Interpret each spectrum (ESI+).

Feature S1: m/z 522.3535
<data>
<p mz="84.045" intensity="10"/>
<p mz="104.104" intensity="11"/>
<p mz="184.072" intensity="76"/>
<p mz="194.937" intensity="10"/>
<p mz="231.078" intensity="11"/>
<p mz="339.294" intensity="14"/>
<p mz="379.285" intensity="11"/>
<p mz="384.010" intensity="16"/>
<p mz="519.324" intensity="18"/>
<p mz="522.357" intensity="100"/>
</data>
Ion formula probably C26H53NO7P+. Confidence 0.86. It comes off at 4.5 min.
Annotated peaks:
- 522.357: precursor
- 379.285: C23H39O4+
- 184.072: C5H15NO4P+
- 84.045: C4H6NO+

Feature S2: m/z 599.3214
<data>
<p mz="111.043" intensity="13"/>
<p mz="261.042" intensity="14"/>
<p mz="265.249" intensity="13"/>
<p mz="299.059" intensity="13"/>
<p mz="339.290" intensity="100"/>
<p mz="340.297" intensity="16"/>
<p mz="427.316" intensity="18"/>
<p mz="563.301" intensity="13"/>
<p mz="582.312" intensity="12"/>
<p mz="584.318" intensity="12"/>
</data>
Tentatively the lipid LPI 18:1 (C27H51O12P, [M+H]+). Confidence 0.58. It comes off at 4.5 min.
Annotated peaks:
- 563.301: C27H48O10P+ (loss of 2 H2O)
- 427.316: C21H48O6P+
- 339.290: C21H39O3+
- 261.042: C13H9O6+
- 111.043: C6H7O2+

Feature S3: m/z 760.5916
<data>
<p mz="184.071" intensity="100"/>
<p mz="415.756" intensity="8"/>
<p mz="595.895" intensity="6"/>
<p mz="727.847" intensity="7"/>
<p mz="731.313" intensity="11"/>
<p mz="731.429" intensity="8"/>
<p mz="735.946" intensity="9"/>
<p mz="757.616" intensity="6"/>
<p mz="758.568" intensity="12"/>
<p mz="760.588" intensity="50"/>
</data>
Ion formula probably C42H83NO8P+. Confidence 0.58. It comes off at 4.6 min.

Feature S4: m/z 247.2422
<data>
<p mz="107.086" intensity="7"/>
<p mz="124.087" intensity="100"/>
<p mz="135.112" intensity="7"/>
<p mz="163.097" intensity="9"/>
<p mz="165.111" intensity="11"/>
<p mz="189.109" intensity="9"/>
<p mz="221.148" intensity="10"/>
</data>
Ion formula probably C18H31+. Possibly formed in the source. Much of the strong signal is not assigned to this ion. It comes off at 4.8 min.

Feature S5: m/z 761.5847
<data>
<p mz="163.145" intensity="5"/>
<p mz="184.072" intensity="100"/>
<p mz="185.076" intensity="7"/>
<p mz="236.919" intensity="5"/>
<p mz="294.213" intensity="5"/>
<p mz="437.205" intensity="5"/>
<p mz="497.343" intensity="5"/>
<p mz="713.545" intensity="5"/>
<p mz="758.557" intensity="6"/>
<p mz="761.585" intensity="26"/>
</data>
Ion formula probably C41H82N2O8P+. It comes off at 4.8 min.
Annotated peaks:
- 761.585: precursor
- 437.205: C18H34N2O8P+
- 184.072: C5H15NO4P+
- 163.145: C7H19N2O2+

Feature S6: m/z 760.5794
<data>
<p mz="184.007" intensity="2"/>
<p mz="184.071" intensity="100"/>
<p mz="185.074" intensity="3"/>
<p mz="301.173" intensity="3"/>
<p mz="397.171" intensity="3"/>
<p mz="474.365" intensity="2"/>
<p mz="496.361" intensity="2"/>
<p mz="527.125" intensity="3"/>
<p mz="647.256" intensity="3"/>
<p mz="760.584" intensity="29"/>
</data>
C42H83NO8P+; most likely C42H82NO8P as [M+H]+. No structure assigned. Confidence 0.75. It comes off at 4.9 min.
Annotated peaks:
- 760.584: precursor
- 184.071: C5H15NO4P+

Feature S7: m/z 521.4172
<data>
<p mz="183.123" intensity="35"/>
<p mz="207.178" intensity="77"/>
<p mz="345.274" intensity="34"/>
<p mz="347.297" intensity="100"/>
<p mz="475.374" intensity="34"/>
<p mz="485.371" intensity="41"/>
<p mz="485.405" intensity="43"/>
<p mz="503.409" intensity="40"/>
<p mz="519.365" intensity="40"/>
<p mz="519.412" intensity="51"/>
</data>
Ion formula probably C32H57O5+. This scan alone may not settle the call. It comes off at 4.9 min.

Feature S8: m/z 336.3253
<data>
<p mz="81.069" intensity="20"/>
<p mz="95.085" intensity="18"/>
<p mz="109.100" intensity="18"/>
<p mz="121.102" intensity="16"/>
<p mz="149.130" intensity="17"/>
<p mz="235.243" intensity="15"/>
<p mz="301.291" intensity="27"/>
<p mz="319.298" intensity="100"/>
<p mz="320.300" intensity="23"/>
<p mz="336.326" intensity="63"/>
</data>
Tentatively the lipid FA 22:2 amide (C22H41NO, [M+H]+). Confidence 0.75. It comes off at 5.0 min.
Annotated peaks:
- 336.326: precursor
- 319.298: C22H39O+ (loss of NH3)
- 301.291: C22H37+ (loss of H2O + NH3)
- 235.243: C17H31+
- 121.102: C9H13+
- 109.100: C8H13+
- 95.085: C7H11+
- 81.069: C6H9+

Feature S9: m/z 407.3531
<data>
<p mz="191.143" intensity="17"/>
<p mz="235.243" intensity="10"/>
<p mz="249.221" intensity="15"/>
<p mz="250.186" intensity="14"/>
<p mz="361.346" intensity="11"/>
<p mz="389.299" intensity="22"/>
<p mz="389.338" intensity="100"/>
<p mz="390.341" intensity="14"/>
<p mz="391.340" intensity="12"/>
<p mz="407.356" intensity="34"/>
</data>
Ion formula probably C26H47O3+. Another ion of the same compound would help confirm this. Confidence 0.76. It comes off at 5.0 min.
Annotated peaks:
- 407.356: precursor
- 389.338: C26H45O2+ (loss of H2O)
- 361.346: C25H45O+ (loss of CH2O2)
- 249.221: C17H29O+
- 235.243: C17H31+
- 191.143: C13H19O+

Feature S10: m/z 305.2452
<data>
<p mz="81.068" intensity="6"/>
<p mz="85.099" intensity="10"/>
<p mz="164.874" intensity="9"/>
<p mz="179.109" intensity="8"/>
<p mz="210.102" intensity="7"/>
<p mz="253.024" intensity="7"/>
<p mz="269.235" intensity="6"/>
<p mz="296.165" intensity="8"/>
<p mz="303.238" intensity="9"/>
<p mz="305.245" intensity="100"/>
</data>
Ion formula probably C20H33O2+. This scan alone may not settle the call. It comes off at 5.0 min.

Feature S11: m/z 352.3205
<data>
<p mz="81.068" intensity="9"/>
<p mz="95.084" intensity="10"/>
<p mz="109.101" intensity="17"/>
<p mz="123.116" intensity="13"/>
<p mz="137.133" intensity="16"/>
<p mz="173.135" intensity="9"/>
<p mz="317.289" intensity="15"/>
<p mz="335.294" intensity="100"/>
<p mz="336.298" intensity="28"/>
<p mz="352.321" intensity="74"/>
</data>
Ion formula probably C22H42NO2+. Confidence 0.81. It comes off at 5.1 min.
Annotated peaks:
- 352.321: precursor
- 335.294: C22H39O2+ (loss of NH3)
- 137.133: C10H17+
- 123.116: C9H15+
- 109.101: C8H13+
- 95.084: C7H11+
- 81.068: C6H9+

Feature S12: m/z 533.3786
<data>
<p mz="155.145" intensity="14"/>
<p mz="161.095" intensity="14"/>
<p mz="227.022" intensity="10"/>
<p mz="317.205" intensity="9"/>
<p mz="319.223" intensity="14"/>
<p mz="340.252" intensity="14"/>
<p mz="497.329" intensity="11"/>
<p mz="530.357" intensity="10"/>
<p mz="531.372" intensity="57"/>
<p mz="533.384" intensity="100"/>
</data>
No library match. No confident formula. It comes off at 5.1 min.

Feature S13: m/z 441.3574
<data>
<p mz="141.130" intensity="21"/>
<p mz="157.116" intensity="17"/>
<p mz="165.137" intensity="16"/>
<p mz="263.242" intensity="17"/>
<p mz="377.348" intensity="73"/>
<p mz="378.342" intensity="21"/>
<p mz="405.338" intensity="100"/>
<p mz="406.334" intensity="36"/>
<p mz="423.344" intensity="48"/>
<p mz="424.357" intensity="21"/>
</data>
Ion formula probably C26H49O5+. Much of the strong signal is not assigned to this ion. It comes off at 5.1 min.

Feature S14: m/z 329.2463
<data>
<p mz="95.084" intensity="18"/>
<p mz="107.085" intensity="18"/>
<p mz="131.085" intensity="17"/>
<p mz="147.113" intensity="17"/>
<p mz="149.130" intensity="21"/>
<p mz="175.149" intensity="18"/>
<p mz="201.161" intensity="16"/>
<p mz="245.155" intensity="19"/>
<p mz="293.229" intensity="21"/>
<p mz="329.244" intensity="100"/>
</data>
Ion formula probably C22H33O2+. It comes off at 5.2 min.

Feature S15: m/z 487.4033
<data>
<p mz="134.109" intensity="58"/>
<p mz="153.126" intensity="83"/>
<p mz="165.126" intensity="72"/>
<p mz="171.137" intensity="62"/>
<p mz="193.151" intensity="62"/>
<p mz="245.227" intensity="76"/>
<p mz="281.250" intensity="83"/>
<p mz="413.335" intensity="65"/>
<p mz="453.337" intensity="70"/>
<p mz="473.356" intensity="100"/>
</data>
Ion formula C28H55O6+; adduct and structure open. This scan alone may not settle the call. It comes off at 5.2 min.

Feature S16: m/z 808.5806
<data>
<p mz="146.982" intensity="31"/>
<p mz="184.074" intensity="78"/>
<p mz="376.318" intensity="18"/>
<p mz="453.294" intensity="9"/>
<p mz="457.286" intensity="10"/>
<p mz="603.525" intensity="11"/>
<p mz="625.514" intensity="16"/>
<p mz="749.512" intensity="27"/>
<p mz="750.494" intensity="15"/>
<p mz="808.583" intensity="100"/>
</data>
C46H83NO8P+; most likely C46H82NO8P as [M+H]+. No structure assigned. Confidence 0.75. It comes off at 5.3 min.
Annotated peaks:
- 808.583: precursor
- 749.512: C43H74O8P+ (loss of C3H9N)
- 453.294: C22H46O7P+

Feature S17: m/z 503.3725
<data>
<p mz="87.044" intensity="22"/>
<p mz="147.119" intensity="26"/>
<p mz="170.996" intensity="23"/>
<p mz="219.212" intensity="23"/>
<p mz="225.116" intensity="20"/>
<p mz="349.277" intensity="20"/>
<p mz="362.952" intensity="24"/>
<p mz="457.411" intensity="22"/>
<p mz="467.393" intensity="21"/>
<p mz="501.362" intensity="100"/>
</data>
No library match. No confident formula. Precursor loses HCl to 467.393. Low-mass fragments fit 87.044 C4H7O2+. It comes off at 5.3 min.

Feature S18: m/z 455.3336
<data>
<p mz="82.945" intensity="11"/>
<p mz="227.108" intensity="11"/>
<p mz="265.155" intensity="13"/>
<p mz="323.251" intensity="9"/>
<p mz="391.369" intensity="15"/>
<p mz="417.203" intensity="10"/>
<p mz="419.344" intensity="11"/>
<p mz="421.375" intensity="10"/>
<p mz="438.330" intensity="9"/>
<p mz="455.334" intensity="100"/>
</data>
Ion formula probably C24H48NaO6+. Another ion of the same compound would help confirm this. It comes off at 5.4 min.

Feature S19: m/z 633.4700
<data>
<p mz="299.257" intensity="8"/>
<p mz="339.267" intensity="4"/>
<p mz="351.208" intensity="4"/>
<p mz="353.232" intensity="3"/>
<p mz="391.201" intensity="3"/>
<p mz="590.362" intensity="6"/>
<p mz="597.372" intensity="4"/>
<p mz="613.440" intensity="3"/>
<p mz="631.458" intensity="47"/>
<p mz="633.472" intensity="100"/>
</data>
Ion formula probably C36H66NaO7+. This scan alone may not settle the call. It comes off at 5.5 min.

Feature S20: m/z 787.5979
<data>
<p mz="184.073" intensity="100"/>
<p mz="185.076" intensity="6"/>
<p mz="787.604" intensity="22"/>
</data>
Ion formula probably C44H85NO8P+. Likely class: Glycerophospholipids. What was isolated is the M+1 isotope of that ion. Confidence 0.88. It comes off at 5.6 min.

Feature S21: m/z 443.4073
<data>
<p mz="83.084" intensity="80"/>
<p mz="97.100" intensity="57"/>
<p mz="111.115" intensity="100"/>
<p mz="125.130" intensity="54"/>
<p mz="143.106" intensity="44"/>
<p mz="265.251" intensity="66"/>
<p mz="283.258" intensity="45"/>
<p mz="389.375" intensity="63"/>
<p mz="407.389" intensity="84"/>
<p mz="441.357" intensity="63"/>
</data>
Ion formula probably C27H55O4+. This scan alone may not settle the call. Much of the strong signal is not assigned to this ion. It comes off at 5.7 min.

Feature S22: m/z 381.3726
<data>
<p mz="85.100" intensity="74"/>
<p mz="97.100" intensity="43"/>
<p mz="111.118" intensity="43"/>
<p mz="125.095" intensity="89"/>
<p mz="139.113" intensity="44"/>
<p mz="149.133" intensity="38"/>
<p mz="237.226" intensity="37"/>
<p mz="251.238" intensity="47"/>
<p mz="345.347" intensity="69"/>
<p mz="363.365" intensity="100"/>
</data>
Ion formula probably C25H49O2+. Confidence 0.69. It comes off at 5.8 min.
Annotated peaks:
- 363.365: C25H47O+ (loss of H2O)
- 251.238: C17H31O+
- 149.133: C11H17+
- 139.113: C9H15O+
- 125.095: C8H13O+
- 111.118: C8H15+
- 97.100: C7H13+
- 85.100: C6H13+

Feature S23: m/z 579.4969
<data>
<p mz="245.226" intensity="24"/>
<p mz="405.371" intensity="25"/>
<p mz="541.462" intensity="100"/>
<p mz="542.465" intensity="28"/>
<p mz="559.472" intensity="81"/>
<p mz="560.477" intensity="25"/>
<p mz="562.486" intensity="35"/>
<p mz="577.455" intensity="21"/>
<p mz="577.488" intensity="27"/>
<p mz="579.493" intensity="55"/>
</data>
Ion formula probably C36H67O5+. This scan alone may not settle the call. It comes off at 6.0 min.

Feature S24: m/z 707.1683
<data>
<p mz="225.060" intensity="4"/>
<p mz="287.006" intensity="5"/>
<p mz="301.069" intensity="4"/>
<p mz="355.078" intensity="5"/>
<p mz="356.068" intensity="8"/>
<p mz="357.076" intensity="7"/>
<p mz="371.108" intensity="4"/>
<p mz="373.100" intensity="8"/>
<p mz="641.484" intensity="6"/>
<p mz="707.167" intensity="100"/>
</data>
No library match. Tentative formulas, best first: C28H35O21+ 0.16. It comes off at 6.1 min.

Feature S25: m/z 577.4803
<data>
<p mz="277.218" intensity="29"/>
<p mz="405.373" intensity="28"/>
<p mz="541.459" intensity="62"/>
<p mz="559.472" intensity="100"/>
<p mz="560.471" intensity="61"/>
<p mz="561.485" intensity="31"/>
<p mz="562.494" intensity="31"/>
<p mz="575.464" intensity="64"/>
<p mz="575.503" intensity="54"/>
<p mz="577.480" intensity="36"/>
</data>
Ion formula probably C36H65O5+. It comes off at 6.1 min.

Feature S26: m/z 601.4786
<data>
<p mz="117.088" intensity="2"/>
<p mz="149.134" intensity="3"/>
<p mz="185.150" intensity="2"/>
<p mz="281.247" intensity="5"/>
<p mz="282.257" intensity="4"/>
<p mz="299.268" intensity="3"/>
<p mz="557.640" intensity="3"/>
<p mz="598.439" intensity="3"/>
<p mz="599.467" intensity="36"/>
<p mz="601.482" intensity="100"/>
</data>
Ion formula probably C38H65O5+. This scan alone may not settle the call. It comes off at 6.1 min.

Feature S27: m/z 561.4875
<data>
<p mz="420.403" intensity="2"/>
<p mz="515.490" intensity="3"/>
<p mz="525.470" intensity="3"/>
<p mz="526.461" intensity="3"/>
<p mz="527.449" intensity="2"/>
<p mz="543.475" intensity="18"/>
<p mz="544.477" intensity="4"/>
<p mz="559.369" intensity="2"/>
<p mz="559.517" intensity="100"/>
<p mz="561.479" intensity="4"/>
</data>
Ion formula probably C36H65O4+. This scan alone may not settle the call. Much of the strong signal is not assigned to this ion. It comes off at 6.2 min.

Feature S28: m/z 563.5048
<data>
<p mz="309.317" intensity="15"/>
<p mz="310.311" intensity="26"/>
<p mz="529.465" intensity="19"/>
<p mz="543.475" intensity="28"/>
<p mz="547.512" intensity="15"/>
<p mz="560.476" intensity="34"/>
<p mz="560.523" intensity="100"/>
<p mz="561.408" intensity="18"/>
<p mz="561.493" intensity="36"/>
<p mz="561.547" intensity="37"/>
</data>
Ion formula probably C36H67O4+. This scan alone may not settle the call. Much of the strong signal is not assigned to this ion. It comes off at 6.2 min.

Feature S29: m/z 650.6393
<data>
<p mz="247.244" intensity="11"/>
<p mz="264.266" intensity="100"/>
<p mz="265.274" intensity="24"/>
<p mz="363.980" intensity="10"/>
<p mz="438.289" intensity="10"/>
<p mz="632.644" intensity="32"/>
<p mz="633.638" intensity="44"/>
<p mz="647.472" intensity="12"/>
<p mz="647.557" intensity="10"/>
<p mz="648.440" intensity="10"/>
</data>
Probably Cer 42:1;O2, C42H83NO3, as [M+H]+. Confidence 0.75. It comes off at 6.7 min.
Annotated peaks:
- 264.266: C18H34N+
- 247.244: C18H31+

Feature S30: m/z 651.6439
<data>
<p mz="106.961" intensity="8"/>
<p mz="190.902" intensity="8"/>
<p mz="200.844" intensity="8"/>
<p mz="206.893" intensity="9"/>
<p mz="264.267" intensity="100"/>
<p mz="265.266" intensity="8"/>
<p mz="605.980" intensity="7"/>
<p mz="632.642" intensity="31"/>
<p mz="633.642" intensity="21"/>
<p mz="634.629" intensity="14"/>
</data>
Tentatively the lipid Cer 41:2;O2 (C41H79NO3, [M+NH4]+). Confidence 0.58. It comes off at 6.9 min.
Annotated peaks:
- 265.266: C17H33N2+
- 264.267: C18H34N+

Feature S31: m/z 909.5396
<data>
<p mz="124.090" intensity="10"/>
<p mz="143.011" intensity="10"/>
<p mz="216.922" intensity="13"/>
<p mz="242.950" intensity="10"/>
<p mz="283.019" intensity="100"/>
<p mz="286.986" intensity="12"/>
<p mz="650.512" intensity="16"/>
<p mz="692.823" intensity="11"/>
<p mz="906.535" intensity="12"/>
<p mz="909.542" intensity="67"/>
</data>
Ion formula probably C47H83NaO13P+. This scan alone may not settle the call. Confidence 0.73. It comes off at 7.5 min.
Annotated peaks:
- 242.950: C2H5NaO10P+

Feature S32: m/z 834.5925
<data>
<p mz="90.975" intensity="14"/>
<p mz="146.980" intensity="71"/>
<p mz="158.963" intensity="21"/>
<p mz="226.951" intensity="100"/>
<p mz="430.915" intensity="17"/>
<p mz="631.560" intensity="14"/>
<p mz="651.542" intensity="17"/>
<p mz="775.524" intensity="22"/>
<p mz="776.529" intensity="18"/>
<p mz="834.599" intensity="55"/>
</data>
Ion formula probably C48H85NO8P+. This scan alone may not settle the call. It comes off at 7.5 min.

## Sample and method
Sample origin: Homo sapiens
Mass spectrometer: maXis
Preparation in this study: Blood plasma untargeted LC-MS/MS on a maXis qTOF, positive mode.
Material: blood plasma
Treatment: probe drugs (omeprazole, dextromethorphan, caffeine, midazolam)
Clinical group: after antibiotics
Time: 030 min after dosing
Method: LC-MS/MS positive mode maXis
Dataset: INN - Drug Metabolism Blood
Accession: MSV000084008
